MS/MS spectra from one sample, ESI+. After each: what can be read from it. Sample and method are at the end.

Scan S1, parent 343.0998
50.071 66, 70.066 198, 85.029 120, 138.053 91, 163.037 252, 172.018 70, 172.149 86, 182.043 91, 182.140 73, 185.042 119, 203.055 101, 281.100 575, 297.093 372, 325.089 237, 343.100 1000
Mass differences fit H2O to 325.089, C6H12O6 to 163.037. Observed at 27 s.

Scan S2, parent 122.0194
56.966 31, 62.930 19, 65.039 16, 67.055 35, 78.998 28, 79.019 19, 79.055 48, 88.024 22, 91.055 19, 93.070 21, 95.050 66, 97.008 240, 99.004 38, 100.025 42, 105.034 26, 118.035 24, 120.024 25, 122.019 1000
No annotation. Observed at 28 s.

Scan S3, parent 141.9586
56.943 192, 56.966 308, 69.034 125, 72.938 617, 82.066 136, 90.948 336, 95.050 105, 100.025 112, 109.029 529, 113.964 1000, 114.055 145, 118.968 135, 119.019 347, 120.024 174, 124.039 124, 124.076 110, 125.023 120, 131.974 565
Likely iron adduct ion: FeC3H4NO2+. This scan alone may not settle the call. Confidence 0.95. Observed at 24 s.

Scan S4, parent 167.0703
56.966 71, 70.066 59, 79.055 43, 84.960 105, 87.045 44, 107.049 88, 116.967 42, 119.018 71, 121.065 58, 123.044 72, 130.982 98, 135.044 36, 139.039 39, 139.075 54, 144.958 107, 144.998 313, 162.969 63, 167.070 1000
Mass differences fit CO to 139.075, C2H4 to 139.039, CH2O2 to 121.065, C2H4O2 to 107.049. Small ions: 139.039 C7H7O3+, 123.044 C7H7O2+, 121.065 C8H9O+, 107.049 C7H7O+, 87.045 C4H7O2+, 79.055 C6H7+. Observed at 25 s.

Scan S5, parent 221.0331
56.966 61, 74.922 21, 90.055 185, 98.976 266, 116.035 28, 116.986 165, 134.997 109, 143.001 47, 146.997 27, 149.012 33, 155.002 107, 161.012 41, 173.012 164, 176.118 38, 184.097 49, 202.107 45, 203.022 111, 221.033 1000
Likely calcium adduct ion: CaC6H13O6+. Confidence 0.63. Observed at 31 s.

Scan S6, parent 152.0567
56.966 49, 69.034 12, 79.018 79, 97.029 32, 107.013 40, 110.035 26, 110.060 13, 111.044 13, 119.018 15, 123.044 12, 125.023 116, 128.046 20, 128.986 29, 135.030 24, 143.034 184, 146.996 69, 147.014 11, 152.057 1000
The ion is C5H6N5O+. This scan alone may not settle the call. Observed at 23 s.

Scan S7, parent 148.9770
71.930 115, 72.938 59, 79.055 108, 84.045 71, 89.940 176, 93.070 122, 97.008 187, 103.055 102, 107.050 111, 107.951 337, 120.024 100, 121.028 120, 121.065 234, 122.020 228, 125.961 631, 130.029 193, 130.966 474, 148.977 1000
Likely iron adduct ion: FeC2H7NO3+. Confidence 0.97. Observed at 31 s.

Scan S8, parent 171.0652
56.965 31, 65.039 54 = C5H5+, 81.034 66 = C5H5O+, 83.050 64 = C5H7O+, 89.071 29, 107.013 95, 109.029 196 = C6H5O2+, 111.044 513 = C6H7O2+, 112.048 29, 121.040 26, 125.023 132 = C6H5O3+, 127.039 276 = C6H7O3+, 139.039 1000 = C7H7O3+, 140.042 48, 146.997 38, 148.977 43, 153.018 208, 171.065 104 = C8H11O4+ precursor
Likely formula C8H10O4 ([M+H]+, ion C8H11O4+). Confidence 0.87. Observed at 28 s.

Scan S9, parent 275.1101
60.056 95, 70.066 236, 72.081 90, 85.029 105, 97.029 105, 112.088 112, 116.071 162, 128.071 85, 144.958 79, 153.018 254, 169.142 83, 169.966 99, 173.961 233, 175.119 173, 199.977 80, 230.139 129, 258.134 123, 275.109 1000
Small ions: 128.071 C6H10NO2+, 116.071 C5H10NO2+, 97.029 C5H5O2+, 85.029 C4H5O2+, 72.081 C4H10N+. Observed at 24 s.

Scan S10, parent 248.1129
60.056 162, 70.066 417 = C4H8N+, 86.061 182 = C4H8NO+, 87.045 271 = C4H7O2+, 97.029 173 = C5H5O2+, 98.061 381 = C5H8NO+, 112.087 177, 114.091 366 = C6H12NO+, 114.103 179, 116.071 168 = C5H10NO2+, 118.086 663 = C5H12NO2+, 130.098 357, 142.086 149 = C7H12NO2+, 147.014 131, 182.081 179 = C9H12NO3+, 217.130 836, 230.102 355, 248.113 1000 = C10H18NO6+ precursor
The ion is C10H18NO6+. Confidence 0.91. Observed at 23 s.

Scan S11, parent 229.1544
58.066 14 = C3H8N+, 60.082 38 = C3H10N+, 70.066 102 = C4H8N+, 72.081 9 = C4H10N+, 85.029 6, 98.097 11 = C6H12N+, 114.055 14 = C5H8NO2+, 114.067 22, 114.103 7, 116.071 12 = C5H10NO2+, 124.076 21 = C7H10NO+, 126.091 16 = C7H12NO+, 142.086 159 = C7H12NO2+, 143.090 6, 166.098 6, 168.113 7, 170.081 17 = C8H12NO3+, 229.155 1000 = C11H21N2O3+ precursor
Tentatively Tmap, CC(C(=O)N1CCCC1C(=O)[O-])[N+](C)(C)C (C11H21N2O3, [M]+). Likely class: Carboxylic acids and derivatives. Confidence 0.69. Observed at 20 s.
Chance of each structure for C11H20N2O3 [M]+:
  Tmap, CC(C(=O)N1CCCC1C(=O)[O-])[N+](C)(C)C 69%
  other 31%

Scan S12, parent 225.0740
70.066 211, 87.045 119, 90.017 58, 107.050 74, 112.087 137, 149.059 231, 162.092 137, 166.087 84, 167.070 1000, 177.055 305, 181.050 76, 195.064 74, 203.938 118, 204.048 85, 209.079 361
Small ions: 112.087 C5H10N3+. Observed at 29 s.

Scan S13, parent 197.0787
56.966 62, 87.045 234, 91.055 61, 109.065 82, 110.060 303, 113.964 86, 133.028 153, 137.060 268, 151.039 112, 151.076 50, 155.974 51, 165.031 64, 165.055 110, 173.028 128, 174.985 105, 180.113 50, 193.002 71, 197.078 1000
Small ions: 151.039 C8H7O3+, 87.045 C4H7O2+. Observed at 27 s.

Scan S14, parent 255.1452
70.066 406 = C4H8N+, 83.061 51 = C4H7N2+, 87.044 82 = C4H7O2+, 98.060 214 = C5H8NO+, 110.060 153 = C6H8NO+, 113.071 102 = C5H9N2O+, 149.108 101 = C9H13N2+, 150.091 137 = C9H12NO+, 152.107 245 = C9H14NO+, 153.018 63, 154.049 77 = C7H8NO3+, 193.097 358 = C10H13N2O2+, 195.113 393 = C10H15N2O2+, 196.097 609 = C10H14NO3+, 237.134 61 = C11H17N4O2+, 238.119 117 = C11H16N3O3+, 251.013 69, 255.146 1000 = C11H19N4O3+ precursor
Likely formula C11H18N4O3 ([M+H]+, ion C11H19N4O3+). Likely class: Carboxylic acids and derivatives. Confidence 0.77. Observed at 27 s.

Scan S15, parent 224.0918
57.034 30, 66.924 32, 73.029 34, 87.045 1000 = C4H7O2+, 98.976 64, 114.103 43, 116.986 58, 120.044 51 = C7H6NO+, 123.044 37, 128.978 35, 136.050 35, 138.055 937 = C7H8NO2+, 165.054 55 = C9H9O3+, 178.073 136, 178.086 61 = C10H12NO2+, 201.007 120, 219.018 49, 224.092 756 = C11H14NO4+ precursor
Likely formula C11H13NO4 ([M+H]+, ion C11H14NO4+). Confidence 0.83. Observed at 24 s.

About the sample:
Instrument: Q Exactive
Study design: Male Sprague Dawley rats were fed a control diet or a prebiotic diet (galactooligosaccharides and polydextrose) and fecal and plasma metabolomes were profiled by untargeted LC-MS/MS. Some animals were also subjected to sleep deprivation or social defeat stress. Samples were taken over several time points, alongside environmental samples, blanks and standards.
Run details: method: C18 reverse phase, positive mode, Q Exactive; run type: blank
Study: ONR Primary - Stool and Plasma
